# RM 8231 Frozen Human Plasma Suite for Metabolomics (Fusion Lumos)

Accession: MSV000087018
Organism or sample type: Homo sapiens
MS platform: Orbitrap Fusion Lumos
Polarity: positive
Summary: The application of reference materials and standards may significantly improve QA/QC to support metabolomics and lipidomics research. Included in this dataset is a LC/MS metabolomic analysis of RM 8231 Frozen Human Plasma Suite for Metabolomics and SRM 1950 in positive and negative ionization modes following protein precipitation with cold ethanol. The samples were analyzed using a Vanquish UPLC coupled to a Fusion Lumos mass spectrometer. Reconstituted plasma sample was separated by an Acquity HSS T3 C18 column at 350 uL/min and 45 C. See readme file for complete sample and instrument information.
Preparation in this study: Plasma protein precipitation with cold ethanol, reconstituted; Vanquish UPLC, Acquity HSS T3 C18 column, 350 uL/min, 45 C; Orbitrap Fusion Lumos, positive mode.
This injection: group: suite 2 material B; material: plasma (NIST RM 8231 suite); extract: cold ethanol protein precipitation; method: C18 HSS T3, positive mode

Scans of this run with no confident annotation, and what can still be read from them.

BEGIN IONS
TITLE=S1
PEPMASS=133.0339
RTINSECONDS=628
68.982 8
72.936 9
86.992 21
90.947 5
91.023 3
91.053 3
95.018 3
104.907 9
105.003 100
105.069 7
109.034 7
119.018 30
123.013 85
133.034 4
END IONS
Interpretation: Reads as magnesium adduct ion (MgC3H9O4+). Estimated probability 0.97.

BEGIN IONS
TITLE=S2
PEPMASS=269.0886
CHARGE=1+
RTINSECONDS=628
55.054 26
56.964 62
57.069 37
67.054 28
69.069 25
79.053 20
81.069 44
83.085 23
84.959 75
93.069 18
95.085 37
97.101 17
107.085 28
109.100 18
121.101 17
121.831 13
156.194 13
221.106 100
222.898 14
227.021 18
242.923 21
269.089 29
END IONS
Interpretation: Fragments with one fitting formula: 121.101 C9H13+, 107.085 C8H11+, 95.085 C7H11+, 93.069 C7H9+, 83.085 C6H11+, 81.069 C6H9+, 79.053 C6H7+, 69.069 C5H9+, 67.054 C5H7+, 57.069 C4H9+, 55.054 C4H7+.

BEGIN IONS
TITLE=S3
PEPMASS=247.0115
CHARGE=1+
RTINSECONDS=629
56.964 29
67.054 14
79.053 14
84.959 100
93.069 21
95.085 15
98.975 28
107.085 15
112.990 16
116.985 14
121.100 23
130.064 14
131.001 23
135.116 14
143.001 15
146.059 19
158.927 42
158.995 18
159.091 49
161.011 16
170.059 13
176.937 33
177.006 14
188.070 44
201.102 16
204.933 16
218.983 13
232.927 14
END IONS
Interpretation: Reads as calcium adduct ion (CaC8H10NO4Na+). Estimated probability 0.52.

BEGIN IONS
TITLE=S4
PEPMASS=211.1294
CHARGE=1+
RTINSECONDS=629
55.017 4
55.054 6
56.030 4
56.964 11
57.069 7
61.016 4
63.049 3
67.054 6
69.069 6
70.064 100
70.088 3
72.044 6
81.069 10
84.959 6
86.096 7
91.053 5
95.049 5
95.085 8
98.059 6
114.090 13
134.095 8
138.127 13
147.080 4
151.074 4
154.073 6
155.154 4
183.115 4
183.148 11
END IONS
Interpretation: Fragments with one fitting formula: 138.127 C9H16N+, 134.095 C9H12N+, 86.096 C5H12N+, 69.069 C5H9+, 57.069 C4H9+, 55.054 C4H7+.

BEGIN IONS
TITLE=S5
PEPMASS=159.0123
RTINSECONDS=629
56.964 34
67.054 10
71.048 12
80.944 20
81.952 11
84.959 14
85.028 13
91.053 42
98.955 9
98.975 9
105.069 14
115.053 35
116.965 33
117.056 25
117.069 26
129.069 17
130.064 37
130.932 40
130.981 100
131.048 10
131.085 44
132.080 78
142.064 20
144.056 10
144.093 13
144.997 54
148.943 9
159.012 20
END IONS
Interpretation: Neutral losses: C2H4 to 130.981, C3H6 to 116.965. Fragments with one fitting formula: 85.028 C4H5O2+, 67.054 C5H7+.

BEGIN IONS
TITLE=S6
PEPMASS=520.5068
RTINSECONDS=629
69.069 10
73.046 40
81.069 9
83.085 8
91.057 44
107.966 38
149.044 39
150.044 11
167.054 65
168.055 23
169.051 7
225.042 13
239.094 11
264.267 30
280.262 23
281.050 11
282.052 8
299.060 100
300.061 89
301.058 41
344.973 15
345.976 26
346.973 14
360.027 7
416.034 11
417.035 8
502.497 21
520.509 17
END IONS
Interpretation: Fragments with one fitting formula: 83.085 C6H11+, 81.069 C6H9+, 69.069 C5H9+.

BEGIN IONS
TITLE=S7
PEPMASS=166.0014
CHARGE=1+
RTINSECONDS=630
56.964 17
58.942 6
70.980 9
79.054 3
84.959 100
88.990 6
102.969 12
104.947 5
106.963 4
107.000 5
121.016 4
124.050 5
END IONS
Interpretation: Reads as inorganic or metal-containing ion. Estimated probability 0.80.

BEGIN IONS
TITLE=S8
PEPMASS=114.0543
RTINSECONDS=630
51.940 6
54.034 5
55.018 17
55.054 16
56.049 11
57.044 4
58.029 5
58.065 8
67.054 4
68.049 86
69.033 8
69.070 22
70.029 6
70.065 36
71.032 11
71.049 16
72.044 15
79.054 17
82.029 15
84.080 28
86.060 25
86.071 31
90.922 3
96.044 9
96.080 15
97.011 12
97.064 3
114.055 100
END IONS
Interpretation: Ion C5H8NO2+, likely [M+H]+ of C5H7NO2; structure open. Estimated probability 0.87.
Assigned peaks: 54.034: C3H4N+ (C2H4O2 lost); 55.018: C3H3O+ (C2H5NO lost); 55.054: C4H7+ (CHNO2 lost); 56.049: C3H6N+ (C2H2O2 lost); 58.029: C2H4NO+ (C3H4O lost); 58.065: C3H8N+ (C2O2 lost); 68.049: C4H6N+ (CH2O2 lost); 69.033: C4H5O+ (CH3NO lost); 70.029: C3H4NO+ (C2H4O lost); 70.065: C4H8N+ (CO2 lost); 71.049: C4H7O+ (HNCO lost); 72.044: C3H6NO+ (C2H2O lost); 82.029: C4H4NO+ (CH4O lost); 86.060: C4H8NO+ (CO lost); 96.044: C5H6NO+ (H2O lost); 114.055: C5H8NO2+ precursor

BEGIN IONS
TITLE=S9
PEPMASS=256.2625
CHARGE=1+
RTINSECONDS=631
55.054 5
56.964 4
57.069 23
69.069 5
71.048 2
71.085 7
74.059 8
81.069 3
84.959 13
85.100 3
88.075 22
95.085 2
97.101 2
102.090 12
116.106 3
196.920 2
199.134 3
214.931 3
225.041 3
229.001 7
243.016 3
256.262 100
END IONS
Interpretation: Likely Palmitamide, CCCCCCCCCCCCCCCC(N)=O or a close isomer (C16H33NO, [M+H]+). Estimated probability 0.76.
Possible structures for C16H33NO [M+H]+ (probability): Palmitamide, CCCCCCCCCCCCCCCC(N)=O: 0.44; none of these: 0.56
Assigned peaks: 55.054: C4H7+; 57.069: C4H9+ (C12H25NO lost); 69.069: C5H9+ (C11H25NO lost); 71.048: C4H7O+ (C12H27N lost); 71.085: C5H11+ (C11H23NO lost); 74.059: C3H8NO+ (C13H26 lost); 81.069: C6H9+ (C10H25NO lost); 85.100: C6H13+ (C10H21NO lost); 88.075: C4H10NO+ (C12H24 lost); 95.085: C7H11+ (C9H23NO lost); 97.101: C7H13+ (C9H21NO lost); 102.090: C5H12NO+ (C11H22 lost); 116.106: C6H14NO+ (C10H20 lost); 256.262: C16H34NO+ precursor

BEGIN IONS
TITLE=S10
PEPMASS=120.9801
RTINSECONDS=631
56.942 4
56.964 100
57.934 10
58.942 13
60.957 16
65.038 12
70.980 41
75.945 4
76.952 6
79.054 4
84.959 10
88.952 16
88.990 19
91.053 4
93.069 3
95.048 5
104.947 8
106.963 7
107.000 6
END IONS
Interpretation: Reads as inorganic or metal-containing ion. Estimated probability 0.80.

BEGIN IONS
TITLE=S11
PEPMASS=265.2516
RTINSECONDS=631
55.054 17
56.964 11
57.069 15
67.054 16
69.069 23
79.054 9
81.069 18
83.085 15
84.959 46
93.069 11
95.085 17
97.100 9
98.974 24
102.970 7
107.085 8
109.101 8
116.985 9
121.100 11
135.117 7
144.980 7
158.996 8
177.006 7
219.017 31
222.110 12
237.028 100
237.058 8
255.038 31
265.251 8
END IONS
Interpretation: Ion formula C18H33O+; adduct and structure open. Some main peaks are unassigned, so the spectrum may be mixed.

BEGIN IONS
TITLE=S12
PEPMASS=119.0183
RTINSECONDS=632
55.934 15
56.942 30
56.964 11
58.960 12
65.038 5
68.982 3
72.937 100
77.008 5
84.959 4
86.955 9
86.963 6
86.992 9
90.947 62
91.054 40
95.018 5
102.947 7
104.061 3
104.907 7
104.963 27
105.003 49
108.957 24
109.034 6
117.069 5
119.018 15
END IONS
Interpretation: Reads as magnesium adduct ion (MgC2H7O4+). Estimated probability 0.87.

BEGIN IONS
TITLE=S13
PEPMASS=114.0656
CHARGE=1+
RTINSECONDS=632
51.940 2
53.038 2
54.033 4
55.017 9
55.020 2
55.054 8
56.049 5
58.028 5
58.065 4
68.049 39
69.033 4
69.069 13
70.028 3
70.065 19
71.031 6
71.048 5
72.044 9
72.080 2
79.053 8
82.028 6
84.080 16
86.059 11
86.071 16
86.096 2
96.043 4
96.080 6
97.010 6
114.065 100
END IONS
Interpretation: Ion C4H8N3O+, likely [M+H]+ of C4H7N3O; structure open.

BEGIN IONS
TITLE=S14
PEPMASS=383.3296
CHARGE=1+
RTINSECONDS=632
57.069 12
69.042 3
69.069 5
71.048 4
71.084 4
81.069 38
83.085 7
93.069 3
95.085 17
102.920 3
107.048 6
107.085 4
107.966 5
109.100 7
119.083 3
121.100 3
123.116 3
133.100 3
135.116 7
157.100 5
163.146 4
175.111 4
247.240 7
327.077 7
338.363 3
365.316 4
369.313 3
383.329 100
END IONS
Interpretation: Tentatively 3,5-cholestadien-7-one, CC(C)CCCC(C)C1CCC2C3C(=O)C=C4C=CCCC4(C)C3CCC12C or a related isomer (C27H42O, [M+H]+). Estimated probability 0.51.
Possible structures for C27H42O [M+H]+ (probability): 3,5-cholestadien-7-one, CC(C)CCCC(C)C1CCC2C3C(=O)C=C4C=CCCC4(C)C3CCC12C: 0.41; CC(C)CCCC(C)C1CCC2C3=CC=C4CC(=O)CCC4(C)C3CCC21C: 0.20; CC(C)CCCC(C)C1CCC2C3=CC(=O)C4CC=CCC4(C)C3CCC21C: 0.06; none of these: 0.33
Assigned peaks: 57.069: C4H9+; 69.069: C5H9+; 71.048: C4H7O+; 71.084: C5H11+; 81.069: C6H9+; 83.085: C6H11+; 93.069: C7H9+; 95.085: C7H11+; 107.048: C7H7O+; 107.085: C8H11+; 109.100: C8H13+; 121.100: C9H13+; 123.116: C9H15+; 133.100: C10H13+; 135.116: C10H15+; 157.100: C12H13+; 163.146: C12H19+; 175.111: C12H15O+; 247.240: C18H31+ (C9H12O lost); 365.316: C27H41+ (H2O lost); 369.313: C26H41O+ (CH2 lost); 383.329: C27H43O+ precursor

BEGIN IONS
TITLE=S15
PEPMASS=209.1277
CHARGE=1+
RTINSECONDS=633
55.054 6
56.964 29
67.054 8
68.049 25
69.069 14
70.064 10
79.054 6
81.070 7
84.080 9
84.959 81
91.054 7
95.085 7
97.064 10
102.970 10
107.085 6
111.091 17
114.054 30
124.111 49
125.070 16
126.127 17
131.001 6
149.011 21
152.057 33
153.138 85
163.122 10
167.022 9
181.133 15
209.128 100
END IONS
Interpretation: Ion formula probably C11H17N2O2+. Estimated probability 0.54.
Assigned peaks: 55.054: C4H7+ (C7H10N2O2 lost); 67.054: C5H7+ (C6H10N2O2 lost); 68.049: C4H6N+ (C7H11NO2 lost); 69.069: C5H9+ (C6H8N2O2 lost); 70.064: C4H8N+ (C7H9NO2 lost); 79.054: C6H7+ (C5H10N2O2 lost); 81.070: C6H9+ (C5H8N2O2 lost); 84.080: C5H10N+ (C6H7NO2 lost); 91.054: C7H7+ (C4H10N2O2 lost); 95.085: C7H11+ (C4H6N2O2 lost); 97.064: C6H9O+ (C5H8N2O lost); 107.085: C8H11+ (C3H6N2O2 lost); 111.091: C6H11N2+ (C5H6O2 lost); 114.054: C5H8NO2+ (C6H9N lost); 124.111: C8H14N+ (C3H3NO2 lost); 125.070: C6H9N2O+ (C5H8O lost); 126.127: C8H16N+ (C3HNO2 lost); 152.057: C7H8N2O2+•; 153.138: C9H17N2+ (C2O2 lost); 163.122: C10H15N2+ (CH2O2 lost); 181.133: C10H17N2O+ (CO lost); 209.128: C11H17N2O2+ precursor

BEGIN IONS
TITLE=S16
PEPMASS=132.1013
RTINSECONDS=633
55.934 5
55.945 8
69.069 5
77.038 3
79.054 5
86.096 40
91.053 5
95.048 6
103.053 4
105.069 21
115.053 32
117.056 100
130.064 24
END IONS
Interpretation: Ion C6H14NO2+, likely [M+H]+ of C6H13NO2; structure open.

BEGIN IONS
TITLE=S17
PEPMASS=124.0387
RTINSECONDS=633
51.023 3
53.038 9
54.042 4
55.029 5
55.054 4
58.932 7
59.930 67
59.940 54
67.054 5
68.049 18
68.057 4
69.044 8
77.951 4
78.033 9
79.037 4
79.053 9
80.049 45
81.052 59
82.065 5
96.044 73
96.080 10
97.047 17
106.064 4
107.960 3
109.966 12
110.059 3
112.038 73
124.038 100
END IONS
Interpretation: Ion C6H6NO2+, likely [M+H]+ of C6H5NO2; structure open.

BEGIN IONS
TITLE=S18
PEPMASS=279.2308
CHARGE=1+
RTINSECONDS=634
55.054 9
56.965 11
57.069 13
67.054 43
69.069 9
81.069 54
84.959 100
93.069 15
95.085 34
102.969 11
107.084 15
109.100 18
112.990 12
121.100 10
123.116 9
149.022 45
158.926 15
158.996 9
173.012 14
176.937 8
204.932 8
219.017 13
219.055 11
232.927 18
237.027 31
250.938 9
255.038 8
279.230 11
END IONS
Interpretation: Ion formula probably C18H31O2+. Some main peaks are unassigned, so the spectrum may be mixed.

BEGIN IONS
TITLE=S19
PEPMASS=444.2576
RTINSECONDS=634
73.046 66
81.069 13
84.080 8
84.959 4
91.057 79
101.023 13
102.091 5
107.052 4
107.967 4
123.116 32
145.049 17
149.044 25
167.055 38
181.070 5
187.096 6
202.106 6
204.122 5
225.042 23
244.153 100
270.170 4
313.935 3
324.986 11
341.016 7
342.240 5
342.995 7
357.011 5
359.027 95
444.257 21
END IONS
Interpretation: Reads as siloxane background ion. Estimated probability 0.95.
